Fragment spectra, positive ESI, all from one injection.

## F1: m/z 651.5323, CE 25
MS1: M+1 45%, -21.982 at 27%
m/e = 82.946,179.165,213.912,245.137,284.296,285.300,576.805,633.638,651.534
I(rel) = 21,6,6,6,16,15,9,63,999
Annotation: Reads as inorganic or metal-containing ion. (p = 0.80). Elutes at 11.6 min.

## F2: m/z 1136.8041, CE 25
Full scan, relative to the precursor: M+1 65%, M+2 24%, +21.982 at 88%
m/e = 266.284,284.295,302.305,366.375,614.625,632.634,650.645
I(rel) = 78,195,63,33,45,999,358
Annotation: The ion is C60H114NO18+. Elutes at 11.6 min.

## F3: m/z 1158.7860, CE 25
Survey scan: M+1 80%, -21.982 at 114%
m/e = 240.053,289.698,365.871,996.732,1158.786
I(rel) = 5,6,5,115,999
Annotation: Best ion formula, uncertain: C60H113NNaO18+. Elutes at 11.6 min.

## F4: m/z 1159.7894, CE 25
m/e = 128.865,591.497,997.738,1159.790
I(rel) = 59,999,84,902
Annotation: Best ion formula, uncertain: C60H113NNaO18+. The selected precursor is its M+1 isotope peak. The spectrum may be mixed. Elutes at 11.6 min.

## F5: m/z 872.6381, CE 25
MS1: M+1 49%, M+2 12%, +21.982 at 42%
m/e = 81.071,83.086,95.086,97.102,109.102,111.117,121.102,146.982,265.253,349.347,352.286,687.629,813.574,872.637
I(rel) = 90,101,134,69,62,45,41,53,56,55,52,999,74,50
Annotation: The ion is C48H91NO10P+. Elutes at 11.6 min.

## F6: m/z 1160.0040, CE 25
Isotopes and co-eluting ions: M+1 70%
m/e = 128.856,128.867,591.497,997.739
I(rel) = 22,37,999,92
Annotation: Best ion formula, uncertain: C70H136NaO10+. Much of the strong signal is not assigned to this ion. Elutes at 11.6 min.

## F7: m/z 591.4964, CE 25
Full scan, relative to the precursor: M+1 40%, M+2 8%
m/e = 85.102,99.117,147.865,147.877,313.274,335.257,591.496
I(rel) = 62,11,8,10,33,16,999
ion = C6H13+,C7H15+,-,-,-,C19H36NaO3+,precursor
Annotation: Best ion formula, uncertain: C35H68NaO5+. Elutes at 11.7 min.

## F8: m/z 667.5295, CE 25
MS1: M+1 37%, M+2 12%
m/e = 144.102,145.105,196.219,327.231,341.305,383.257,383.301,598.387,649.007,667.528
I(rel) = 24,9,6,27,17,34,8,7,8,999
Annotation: Best ion formula, uncertain: C41H72NaO5+. This ion alone may not settle the call. Elutes at 11.7 min.

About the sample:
Species: Homo sapiens
Mass spectrometer: Thermo Q Exactive Orbitrap
Genotype: STBD1 knockdown (shSTBD1)
Extract: methanol-chloroform lipid extraction
Strain: RCC4
Medium: DMEM with 10% fetal bovine serum
Method: positive ion mode
Material: renal cancer cells
Title: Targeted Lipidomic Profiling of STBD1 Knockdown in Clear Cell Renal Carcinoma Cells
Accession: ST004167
